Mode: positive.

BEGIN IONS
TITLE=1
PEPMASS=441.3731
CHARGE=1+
95.0856 100 C7H11+
187.0367 94
81.0700 48 C6H9+
109.1013 39 C8H13+
107.0856 36 C8H11+
121.1012 34
135.1168 31 C10H15+
229.1952 24 C17H25+
89.0598 24
93.0699 24 C7H9+
119.0857 23 C9H11+
149.1325 22 C11H17+
147.1169 21 C11H15+
163.1483 20 C12H19+
123.1167 17 C9H15+
69.0701 17 C5H9+
161.1327 17 C12H17+
133.1013 17 C10H13+
121.0648 16 C8H9O+
175.1487 16 C13H19+
177.1640 16 C13H21+
71.0858 15 C5H11+
57.0705 15 C4H9+
137.1323 15 C10H17+
173.1331 15 C13H17+
83.0856 14 C6H11+
67.0546 14 C5H7+
159.1166 14 C12H15+
201.1643 14 C15H21+
423.3656 14
203.1799 13 C15H23+
195.1746 13 C13H23O+
165.0909 12 C10H13O2+
139.1120 12 C9H15O+
105.0699 12 C8H9+
149.0962 11 C10H13O+
END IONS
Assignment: Ion C30H49O2+, likely [M+H]+ of C30H48O2; structure open. Class: Prenol lipids. Estimated probability 0.77. RT 419 s.

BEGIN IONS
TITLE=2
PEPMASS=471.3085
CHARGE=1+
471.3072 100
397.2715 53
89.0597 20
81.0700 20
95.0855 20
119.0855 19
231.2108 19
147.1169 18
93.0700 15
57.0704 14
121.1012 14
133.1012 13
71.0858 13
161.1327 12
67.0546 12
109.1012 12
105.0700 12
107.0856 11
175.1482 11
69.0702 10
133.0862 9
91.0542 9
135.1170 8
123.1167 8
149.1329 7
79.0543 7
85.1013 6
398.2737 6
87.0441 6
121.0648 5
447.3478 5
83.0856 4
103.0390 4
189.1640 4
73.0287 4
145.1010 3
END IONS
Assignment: Low-mass fragments fit 161.1327 C12H17+, 149.1329 C11H17+, 147.1169 C11H15+, 145.1010 C11H13+, 135.1170 C10H15+, 133.1012 C10H13+, 133.0862 C6H13O3+, 123.1167 C9H15+, 119.0855 C9H11+, 109.1012 C8H13+, 107.0856 C8H11+, 105.0700 C8H9+, 103.0390 C4H7O3+, 95.0855 C7H11+, 93.0700 C7H9+, 91.0542 C7H7+, 89.0597 C4H9O2+, 87.0441 C4H7O2+, 85.1013 C6H13+, 83.0856 C6H11+, 81.0700 C6H9+, 79.0543 C6H7+, 73.0287 C3H5O2+, 71.0858 C5H11+, 69.0702 C5H9+, 67.0546 C5H7+, 57.0704 C4H9+. Often a marker: 133.0862 (polyethylene glycol unit), 91.0542 (benzyl or tropylium), 89.0597 (polyethylene glycol unit); isomers are possible. RT 414 s.

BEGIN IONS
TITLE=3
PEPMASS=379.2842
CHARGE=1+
95.0855 100 C7H11+
81.0700 93 C6H9+
67.0546 65 C5H7+
109.1012 50 C8H13+
301.2520 37 C21H33O+ (loss of C2H6O3)
121.1012 32
123.1168 31 C9H15+
81.0337 26 C5H5O+
93.0699 23 C7H9+
113.0597 22 C6H9O2+
107.0855 21 C8H11+
133.1012 19 C10H13+
135.1168 19 C10H15+
131.0856 18 C10H11+
119.0855 17 C9H11+
145.1012 16 C11H13+
137.1325 15 C10H17+
147.1169 15 C11H15+
79.0544 14 C6H7+
105.0699 14 C8H9+
283.2417 14 C21H31+ (loss of C2H8O4)
91.0542 13 C7H7+
95.0492 13 C6H7O+
149.1326 12 C11H17+
161.1325 12 C12H17+
69.0702 10 C5H9+
159.1169 10 C12H15+
171.1168 9 C13H15+
83.0857 9 C6H11+
175.1482 9 C13H19+
135.0805 9 C9H11O+
163.1480 9 C12H19+
185.1325 8 C14H17+ (loss of C9H22O4)
121.0648 8 C8H9O+
187.1481 8 C14H19+ (loss of C9H20O4)
177.1638 7 C13H21+
END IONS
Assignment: Ion C23H39O4+, likely [M+H]+ of C23H38O4; structure open. Estimated probability 0.83. RT 381 s.
Ranked candidates for C23H38O4 [M+H]+: Persenone A, CCCCCC=CCC=CCCCCCC=CC(=O)CC(O)COC(C)=O: 18%; other: 82%

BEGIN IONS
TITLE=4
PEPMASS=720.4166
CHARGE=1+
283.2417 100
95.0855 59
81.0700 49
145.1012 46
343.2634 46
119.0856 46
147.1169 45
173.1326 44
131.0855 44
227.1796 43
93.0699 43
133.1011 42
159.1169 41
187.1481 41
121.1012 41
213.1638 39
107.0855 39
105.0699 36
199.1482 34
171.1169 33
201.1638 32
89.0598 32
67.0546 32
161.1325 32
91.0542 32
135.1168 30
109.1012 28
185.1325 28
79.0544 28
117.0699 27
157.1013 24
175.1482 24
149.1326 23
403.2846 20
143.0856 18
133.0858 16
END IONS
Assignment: Candidate ion formulas, none certain: C35H62NO14+ (100% of fragment height). Low-mass fragments fit 173.1326 C13H17+, 171.1169 C13H15+, 161.1325 C12H17+, 159.1169 C12H15+, 157.1013 C12H13+, 149.1326 C11H17+, 147.1169 C11H15+, 145.1012 C11H13+, 143.0856 C11H11+, 135.1168 C10H15+, 133.1011 C10H13+, 131.0855 C10H11+, 119.0856 C9H11+, 117.0699 C9H9+, 109.1012 C8H13+, 107.0855 C8H11+, 105.0699 C8H9+, 95.0855 C7H11+, 93.0699 C7H9+, 91.0542 C7H7+, 89.0598 C4H9O2+, 81.0700 C6H9+, 79.0544 C6H7+, 67.0546 C5H7+. Often a marker: 91.0542 (benzyl or tropylium), 89.0598 (polyethylene glycol unit); isomers are possible. RT 408 s.

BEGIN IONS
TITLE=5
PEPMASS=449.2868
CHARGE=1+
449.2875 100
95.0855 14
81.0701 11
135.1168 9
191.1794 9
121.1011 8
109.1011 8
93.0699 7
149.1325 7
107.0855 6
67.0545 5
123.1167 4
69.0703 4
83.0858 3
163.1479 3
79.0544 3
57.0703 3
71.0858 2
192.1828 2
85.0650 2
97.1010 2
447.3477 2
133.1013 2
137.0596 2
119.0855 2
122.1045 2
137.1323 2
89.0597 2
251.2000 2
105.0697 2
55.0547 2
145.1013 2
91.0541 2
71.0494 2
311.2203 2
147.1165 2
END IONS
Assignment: Low-mass fragments fit 163.1479 C12H19+, 149.1325 C11H17+, 147.1165 C11H15+, 145.1013 C11H13+, 137.1323 C10H17+, 135.1168 C10H15+, 133.1013 C10H13+, 123.1167 C9H15+, 119.0855 C9H11+, 109.1011 C8H13+, 107.0855 C8H11+, 105.0697 C8H9+, 97.1010 C7H13+, 95.0855 C7H11+, 93.0699 C7H9+, 91.0541 C7H7+, 89.0597 C4H9O2+, 85.0650 C5H9O+, 83.0858 C6H11+, 81.0701 C6H9+, 79.0544 C6H7+, 71.0858 C5H11+, 71.0494 C4H7O+, 69.0703 C5H9+, 67.0545 C5H7+, 57.0703 C4H9+, 55.0547 C4H7+. RT 383 s.

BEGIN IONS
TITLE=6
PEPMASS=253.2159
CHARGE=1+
85.1013 100 C6H13+ (loss of C10H16O2)
113.0961 69 C7H13O+ (loss of C9H16O)
95.0855 53 C7H11+ (loss of C9H18O2)
81.0700 39 C6H9+ (loss of C10H20O2)
69.0702 39 C5H9+ (loss of C11H20O2)
57.0704 37 C4H9+ (loss of C12H20O2)
97.1012 26 C7H13+ (loss of C9H16O2)
109.1012 25 C8H13+ (loss of C8H16O2)
83.0856 25 C6H11+ (loss of C10H18O2)
67.0546 23 C5H7+ (loss of C11H22O2)
107.0855 23 C8H11+ (loss of C8H18O2)
55.0547 19 C4H7+ (loss of C12H22O2)
79.0544 15 C6H7+ (loss of C10H22O2)
133.1012 15 C10H13+ (loss of C6H16O2)
123.1168 14 C9H15+ (loss of C7H14O2)
119.0856 11 C9H11+ (loss of C7H18O2)
91.0542 9 C7H7+ (loss of C9H22O2)
121.1012 9
147.1169 9
93.0700 9 C7H9+ (loss of C9H20O2)
111.1169 9 C8H15+ (loss of C8H14O2)
135.1168 9 C10H15+ (loss of C6H14O2)
217.1952 9 C16H25+ (loss of 2 H2O)
105.0699 8 C8H9+ (loss of C8H20O2)
161.1325 7
137.1324 6 C10H17+ (loss of C6H12O2)
71.0858 5 C5H11+ (loss of C11H18O2)
73.0650 5 C4H9O+ (loss of C12H20O)
141.1274 5 C9H17O+ (loss of C7H12O)
253.2156 5 C16H29O2+ precursor
85.0649 4 C5H9O+ (loss of C11H20O)
97.0649 4 C6H9O+ (loss of C10H20O)
57.0340 4
151.1483 4
137.0961 3
71.0494 3
END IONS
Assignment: [M+H-H2O]+ of C16H30O3; best candidate, uncertain: 10-keto palmitic acid, CCCCCCC(=O)CCCCCCCCC(=O)O. Class: Fatty Acyls. Estimated probability 0.58. RT 381 s.
Ranked candidates for C16H30O3 [M+H-H2O]+: 10-keto palmitic acid, CCCCCCC(=O)CCCCCCCCC(=O)O: 58%; other: 42%

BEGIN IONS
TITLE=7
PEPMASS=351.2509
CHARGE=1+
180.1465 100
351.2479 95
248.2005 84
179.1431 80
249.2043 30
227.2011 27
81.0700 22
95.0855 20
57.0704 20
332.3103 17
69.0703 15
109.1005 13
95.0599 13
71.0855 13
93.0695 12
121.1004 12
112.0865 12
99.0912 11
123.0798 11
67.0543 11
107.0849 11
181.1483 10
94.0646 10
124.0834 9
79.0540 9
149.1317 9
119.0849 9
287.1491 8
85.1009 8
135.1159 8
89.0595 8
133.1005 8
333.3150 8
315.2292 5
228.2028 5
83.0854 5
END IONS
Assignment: Low-mass fragments fit 149.1317 C11H17+, 135.1159 C10H15+, 133.1005 C10H13+, 119.0849 C9H11+, 112.0865 C5H10N3+, 109.1005 C8H13+, 107.0849 C8H11+, 99.0912 C5H11N2+, 95.0855 C7H11+, 95.0599 C5H7N2+, 94.0646 C6H8N+, 93.0695 C7H9+, 89.0595 C4H9O2+, 85.1009 C6H13+, 81.0700 C6H9+, 79.0540 C6H7+, 71.0855 C5H11+, 69.0703 C5H9+, 67.0543 C5H7+, 57.0704 C4H9+. RT 412 s.

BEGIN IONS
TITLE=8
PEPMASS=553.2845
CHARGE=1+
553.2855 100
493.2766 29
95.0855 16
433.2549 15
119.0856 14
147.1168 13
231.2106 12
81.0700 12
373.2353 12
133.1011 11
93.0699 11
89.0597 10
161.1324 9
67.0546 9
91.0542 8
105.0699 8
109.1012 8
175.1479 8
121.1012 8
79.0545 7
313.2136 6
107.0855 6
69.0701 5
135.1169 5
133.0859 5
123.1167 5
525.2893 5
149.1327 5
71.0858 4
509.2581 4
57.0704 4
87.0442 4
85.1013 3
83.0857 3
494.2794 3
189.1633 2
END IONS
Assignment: Precursor loses CO to 525.2893. Low-mass fragments fit 161.1324 C12H17+, 149.1327 C11H17+, 147.1168 C11H15+, 135.1169 C10H15+, 133.1011 C10H13+, 123.1167 C9H15+, 119.0856 C9H11+, 109.1012 C8H13+, 107.0855 C8H11+, 105.0699 C8H9+, 95.0855 C7H11+, 93.0699 C7H9+, 91.0542 C7H7+, 89.0597 C4H9O2+, 87.0442 C4H7O2+, 85.1013 C6H13+, 83.0857 C6H11+, 81.0700 C6H9+, 79.0545 C6H7+, 71.0858 C5H11+, 69.0701 C5H9+, 67.0546 C5H7+, 57.0704 C4H9+. Often a marker: 91.0542 (benzyl or tropylium), 89.0597 (polyethylene glycol unit); isomers are possible. RT 412 s.

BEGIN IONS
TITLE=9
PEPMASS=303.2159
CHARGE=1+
89.0234 100 C3H5O3+
145.0860 25 C7H13O3+ (loss of C9H18O2)
71.0130 15 C3H3O2+
57.0704 9 C4H9+
END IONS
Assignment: [M+H]+ of C16H30O5; best candidate, uncertain: dibutyl 2-butoxybutanedioate, CCCCOC(=O)CC(OCCCC)C(=O)OCCCC. Estimated probability 0.60. RT 424 s.
Ranked candidates for C16H30O5 [M+H]+: dibutyl 2-butoxybutanedioate, CCCCOC(=O)CC(OCCCC)C(=O)OCCCC: 60%; bis(2-methylpropyl) 2-(2-methylpropoxy)butanedioate, CC(C)COC(=O)CC(OCC(C)C)C(=O)OCC(C)C: 9%; other: 31%

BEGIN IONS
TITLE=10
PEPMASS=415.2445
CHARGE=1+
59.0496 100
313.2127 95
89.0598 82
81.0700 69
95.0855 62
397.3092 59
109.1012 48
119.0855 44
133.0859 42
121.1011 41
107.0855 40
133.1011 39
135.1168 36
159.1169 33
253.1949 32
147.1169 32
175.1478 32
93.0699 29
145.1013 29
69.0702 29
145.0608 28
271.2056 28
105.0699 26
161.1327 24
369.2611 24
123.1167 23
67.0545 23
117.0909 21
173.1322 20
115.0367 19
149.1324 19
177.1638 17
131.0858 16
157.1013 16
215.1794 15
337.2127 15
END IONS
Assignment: Candidate ion formulas, none certain: C18H40O8P+ (90% of fragment height); C20H35N2O7+ (94% of fragment height). Low-mass fragments fit 173.1322 C13H17+, 161.1327 C12H17+, 159.1169 C12H15+, 157.1013 C12H13+, 149.1324 C11H17+, 147.1169 C11H15+, 145.1013 C11H13+, 145.0608 C5H9N2O3+, 135.1168 C10H15+, 133.1011 C10H13+, 131.0858 C10H11+, 123.1167 C9H15+, 119.0855 C9H11+, 109.1012 C8H13+, 107.0855 C8H11+, 105.0699 C8H9+, 95.0855 C7H11+, 93.0699 C7H9+, 89.0598 C4H9O2+, 81.0700 C6H9+, 69.0702 C5H9+, 67.0545 C5H7+, 59.0496 C3H7O+. Often a marker: 89.0598 (polyethylene glycol unit); isomers are possible. RT 378 s.

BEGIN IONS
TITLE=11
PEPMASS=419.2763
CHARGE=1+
419.2773 100 C23H40NaO5+ precursor
359.2559 14 C21H36NaO3+ (loss of C2H4O2)
95.0856 5 C7H11+
81.0700 4 C6H9+
415.1830 3
109.1015 3 C8H13+
121.1013 3
67.0545 2 C5H7+
119.0855 2 C9H11+
161.1327 2 C12H17+
107.0856 2 C8H11+
135.1167 2 C10H15+
93.0699 2 C7H9+
69.0702 2 C5H9+
105.0696 2 C8H9+
133.1011 2 C10H13+
83.0856 2 C6H11+
317.2455 2 C19H34NaO2+ (loss of C4H6O3)
79.0545 2 C6H7+
55.0547 1 C4H7+
57.0703 1 C4H9+
123.1168 1 C9H15+
71.0859 1 C5H11+
149.1325 1 C11H17+
84.0808 1
147.1171 1 C11H15+
383.2948 1
297.2426 1 C18H33O3+ (loss of C5H7NaO2)
85.0650 1 C5H9O+
97.0647 1 C6H9O+
110.0713 1
97.1010 1 C7H13+
177.1637 1 C13H21+
71.0493 1 C4H7O+
91.0543 1 C7H7+
145.1013 1 C11H13+
END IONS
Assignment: Ion formula probably C23H40NaO5+. Estimated probability 0.79. RT 378 s.

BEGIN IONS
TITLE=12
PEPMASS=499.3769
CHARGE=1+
499.3790 100 C32H51O4+ precursor
89.0597 41
57.0704 29 C4H9+
95.0855 25 C7H11+
69.0702 22 C5H9+
93.0699 22 C7H9+
135.1168 20 C10H15+
81.0700 18 C6H9+
71.0858 18 C5H11+
133.0860 18
107.0854 16 C8H11+
415.3185 16 C27H43O3+ (loss of C5H8O)
121.0649 16 C8H9O+
121.1013 16
109.1012 13 C8H13+
337.1614 12
67.0546 12 C5H7+
163.1481 12 C12H19+
119.0856 11 C9H11+
223.1693 11 C14H23O2+
469.3656 11 C31H49O3+ (loss of CH2O)
87.0441 10 C4H7O2+
79.0543 10 C6H7+
133.1012 10 C10H13+
131.0855 10 C10H11+
149.0962 10 C10H13O+
205.1589 9 C14H21O+
105.0698 9 C8H9+
187.1481 9 C14H19+
447.3472 9 C28H47O4+ (loss of C4H4)
135.0807 8 C9H11O+
463.3419 8
161.1324 8 C12H17+
145.1011 7 C11H13+
159.1167 7 C12H15+
327.2896 7 C20H39O3+ (loss of C12H12O)
END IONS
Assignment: Ion formula probably C32H51O4+. Estimated probability 0.80. RT 376 s.

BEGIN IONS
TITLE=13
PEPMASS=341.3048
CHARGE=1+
95.0856 100 C7H11+
81.0701 90 C6H9+
121.1012 64
67.0546 57 C5H7+
109.1012 57 C8H13+
69.0702 45 C5H9+
135.1169 42 C10H15+
83.0857 41 C6H11+
93.0699 41 C7H9+
87.0442 39 C4H7O2+
107.0856 36 C8H11+
97.1013 33 C7H13+
79.0544 26 C6H7+
55.0547 25 C4H7+
57.0704 25 C4H9+
133.1012 24 C10H13+
123.1168 23 C9H15+
323.2946 21 C21H39O2+ (loss of H2O)
119.0856 20 C9H11+
147.1169 19 C11H15+ (loss of C10H26O3)
105.0700 18 C8H9+
161.1326 17 C12H17+ (loss of C9H24O3)
91.0543 17 C7H7+
60.0449 16
149.1326 16 C11H17+ (loss of C10H24O3)
71.0858 13 C5H11+
287.2731 13 C21H35+ (loss of 3 H2O)
111.1169 12 C8H15+
71.0494 12 C4H7O+
113.0596 12 C6H9O2+
305.2836 11 C21H37O+ (loss of 2 H2O)
175.1481 10 C13H19+ (loss of C8H22O3)
137.1326 10 C10H17+
97.0647 8 C6H9O+
101.0597 7 C5H9O2+
163.1484 7 C12H19+ (loss of C9H22O3)
END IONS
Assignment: Ion C21H41O3+, likely [M+H]+ of C21H40O3; structure open. Estimated probability 0.90. RT 423 s.

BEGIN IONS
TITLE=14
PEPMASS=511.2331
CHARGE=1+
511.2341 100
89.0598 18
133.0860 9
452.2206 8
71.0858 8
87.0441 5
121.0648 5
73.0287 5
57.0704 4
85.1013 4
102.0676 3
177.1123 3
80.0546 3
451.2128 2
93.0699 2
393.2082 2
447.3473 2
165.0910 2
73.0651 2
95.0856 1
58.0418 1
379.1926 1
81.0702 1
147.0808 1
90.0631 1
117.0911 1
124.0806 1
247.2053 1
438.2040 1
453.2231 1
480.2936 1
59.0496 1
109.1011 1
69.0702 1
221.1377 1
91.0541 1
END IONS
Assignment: Candidate ion formulas, none certain: C29H35O8+ (92% of fragment height). Under C29H35O8+: assigned ions: 451.2128 C27H31O6+, 393.2082 C25H29O4+, 379.1926 C24H27O4+, 247.2053 C17H27O+, 165.0910 C10H13O2+, 147.0808 C10H11O+, 121.0648 C8H9O+, 117.0911 C6H13O2+, 109.1011 C8H13+, 95.0856 C7H11+, 93.0699 C7H9+, 91.0541 C7H7+, 87.0441 C4H7O2+, 85.1013 C6H13+, 81.0702 C6H9+, 73.0651 C4H9O+, 73.0287 C3H5O2+, 71.0858 C5H11+, 69.0702 C5H9+, 59.0496 C3H7O+, 57.0704 C4H9+. Precursor loses C2H4O2 to 451.2128. RT 386 s.

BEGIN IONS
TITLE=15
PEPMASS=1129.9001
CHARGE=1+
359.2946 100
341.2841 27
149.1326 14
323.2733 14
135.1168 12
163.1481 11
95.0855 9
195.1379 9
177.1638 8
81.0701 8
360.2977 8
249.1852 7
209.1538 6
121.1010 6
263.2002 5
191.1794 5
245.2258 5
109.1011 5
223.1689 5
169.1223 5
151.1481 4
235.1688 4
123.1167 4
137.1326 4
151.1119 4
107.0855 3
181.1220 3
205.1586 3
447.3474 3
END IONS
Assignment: Low-mass fragments fit 163.1481 C12H19+, 149.1326 C11H17+, 135.1168 C10H15+, 95.0855 C7H11+, 81.0701 C6H9+. RT 402 s.

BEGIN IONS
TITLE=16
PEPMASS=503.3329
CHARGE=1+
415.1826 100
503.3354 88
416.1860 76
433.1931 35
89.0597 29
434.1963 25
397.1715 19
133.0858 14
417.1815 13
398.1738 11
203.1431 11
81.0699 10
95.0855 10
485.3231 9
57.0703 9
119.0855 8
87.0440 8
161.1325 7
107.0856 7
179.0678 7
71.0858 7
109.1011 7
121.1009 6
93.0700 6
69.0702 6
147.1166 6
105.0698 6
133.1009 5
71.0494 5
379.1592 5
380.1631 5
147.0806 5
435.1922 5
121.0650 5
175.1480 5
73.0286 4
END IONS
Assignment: Low-mass fragments fit 161.1325 C12H17+, 147.1166 C11H15+, 133.1009 C10H13+, 119.0855 C9H11+, 109.1011 C8H13+, 107.0856 C8H11+, 105.0698 C8H9+, 95.0855 C7H11+, 93.0700 C7H9+, 89.0597 C4H9O2+, 87.0440 C4H7O2+, 81.0699 C6H9+, 71.0858 C5H11+, 71.0494 C4H7O+, 69.0702 C5H9+, 57.0703 C4H9+. Often a marker: 89.0597 (polyethylene glycol unit); isomers are possible. RT 378 s.

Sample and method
Organism or sample type: Homo sapiens
Acquired on: Q Exactive
Study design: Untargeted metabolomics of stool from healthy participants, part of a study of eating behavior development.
Material: stool
Method: C18 RP-UHPLC, Q Exactive, positive mode
Extract: ethanol-water (9:1)
Clinical group: healthy
Title: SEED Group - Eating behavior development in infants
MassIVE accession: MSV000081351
